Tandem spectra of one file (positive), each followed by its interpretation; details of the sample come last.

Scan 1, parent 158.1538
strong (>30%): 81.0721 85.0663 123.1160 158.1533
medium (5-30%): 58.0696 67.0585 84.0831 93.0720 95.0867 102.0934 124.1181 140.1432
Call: The ion is C9H20NO+. This scan alone may not settle the call. It comes off at 17 s.

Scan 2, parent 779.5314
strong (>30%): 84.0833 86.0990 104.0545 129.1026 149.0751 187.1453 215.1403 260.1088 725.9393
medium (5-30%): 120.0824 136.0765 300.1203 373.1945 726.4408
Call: Fragments with one fitting formula: 136.0765 C8H10NO+, 129.1026 C6H13N2O+. No formula scored well. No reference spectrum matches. It comes off at 237 s.

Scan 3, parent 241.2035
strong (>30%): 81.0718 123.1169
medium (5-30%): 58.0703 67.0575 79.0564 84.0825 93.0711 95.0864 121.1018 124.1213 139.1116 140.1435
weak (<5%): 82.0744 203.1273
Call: Fragments with one fitting formula: 140.1435 C9H18N+. No formula scored well. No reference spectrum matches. It comes off at 238 s.

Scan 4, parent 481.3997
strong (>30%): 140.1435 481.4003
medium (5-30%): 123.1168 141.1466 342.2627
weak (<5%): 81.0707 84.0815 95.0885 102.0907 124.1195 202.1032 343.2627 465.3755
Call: [M+H]+ of C28H52N2O4, probably Bis(2,2,6,6-tetramethyl-4-piperidyl)sebacate, CC1(C)CC(OC(=O)CCCCCCCCC(=O)OC2CC(C)(C)NC(C)(C)C2)CC(C)(C)N1. Confidence 0.79. It comes off at 239 s.
Possible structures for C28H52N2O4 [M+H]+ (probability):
0.79 Bis(2,2,6,6-tetramethyl-4-piperidyl)sebacate, CC1(C)CC(OC(=O)CCCCCCCCC(=O)OC2CC(C)(C)NC(C)(C)C2)CC(C)(C)N1
0.21 other
Peaks:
81.0707 = C6H9+
84.0815 = C5H10N+ tetrahydropyridinium (piperidine type)
102.0907 = C5H12NO+
123.1168 = C9H15+
140.1435 = C9H18N+ from *C1CC(C)(C)NC(C)(C)C1
342.2627 = C19H36NO4+ from *OC(=O)CCCCCCCCC(=O)OC1CC(C)(C)NC(C)(C)C1
481.4003 = precursor

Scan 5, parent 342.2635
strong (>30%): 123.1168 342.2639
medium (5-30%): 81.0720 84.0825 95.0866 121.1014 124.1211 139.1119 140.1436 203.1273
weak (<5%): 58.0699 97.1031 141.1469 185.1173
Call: The ion is C19H36NO4+. This scan alone may not settle the call. Confidence 0.96. It comes off at 245 s.
Peaks:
121.1014 = C9H13+
123.1168 = C9H15+
139.1119 = C9H15O+
140.1436 = C9H18N+
185.1173 = C10H17O3+
203.1273 = C10H19O4+
342.2639 = precursor

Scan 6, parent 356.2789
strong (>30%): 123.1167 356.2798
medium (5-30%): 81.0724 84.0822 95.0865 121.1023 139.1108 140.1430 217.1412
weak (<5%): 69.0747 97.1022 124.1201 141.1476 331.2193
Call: Fragments with one fitting formula: 140.1430 C9H18N+, 123.1167 C9H15+. No formula scored well. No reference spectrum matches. It comes off at 282 s.

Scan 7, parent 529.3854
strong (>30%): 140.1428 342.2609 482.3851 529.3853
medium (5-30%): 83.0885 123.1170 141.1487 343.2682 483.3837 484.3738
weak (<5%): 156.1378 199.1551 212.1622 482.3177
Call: Fragments with one fitting formula: 140.1428 C9H18N+, 123.1170 C9H15+. No formula scored well. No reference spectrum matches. It comes off at 314 s.

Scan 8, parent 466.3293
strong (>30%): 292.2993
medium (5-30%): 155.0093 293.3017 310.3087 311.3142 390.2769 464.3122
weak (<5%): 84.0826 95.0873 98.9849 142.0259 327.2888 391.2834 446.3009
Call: Likely the lipid LPE O-18:1 (C23H48NO6P, [M+H]+). Confidence 0.89. It comes off at 401 s.
Peaks:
98.9849 = H4O4P+
292.2993 = C20H38N+
390.2769 = C20H41NO4P+ (C3H8O2 lost)

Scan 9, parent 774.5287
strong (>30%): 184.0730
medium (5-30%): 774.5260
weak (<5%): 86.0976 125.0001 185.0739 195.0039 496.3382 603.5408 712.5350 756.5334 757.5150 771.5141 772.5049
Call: A weak lead: PS 35:2, C41H76NO10P, [M+H]+. Confidence 0.58. It comes off at 497 s.
Peaks:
184.0730 = C5H15NO4P+
774.5260 = precursor

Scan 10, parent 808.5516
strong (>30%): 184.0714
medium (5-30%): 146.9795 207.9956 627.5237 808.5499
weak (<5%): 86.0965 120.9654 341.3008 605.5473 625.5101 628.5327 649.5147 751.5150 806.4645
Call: Tentative composition C45H79NO9P+. It comes off at 572 s.

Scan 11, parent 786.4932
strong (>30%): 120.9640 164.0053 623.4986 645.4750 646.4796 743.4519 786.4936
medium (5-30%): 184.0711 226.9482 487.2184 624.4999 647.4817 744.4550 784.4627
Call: Neutral losses: C2H8NO4P to 645.4750. No formula scored well. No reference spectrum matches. It comes off at 613 s.

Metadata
Sample origin: Mus musculus
MS platform: impact
Study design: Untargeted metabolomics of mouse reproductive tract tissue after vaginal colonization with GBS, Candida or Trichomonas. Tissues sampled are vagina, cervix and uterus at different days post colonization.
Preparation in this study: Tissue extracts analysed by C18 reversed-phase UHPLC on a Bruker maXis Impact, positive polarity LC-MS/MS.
Method: C18 RP-UHPLC positive maXis Impact
Treatment: Candida colonization
Material: uterus
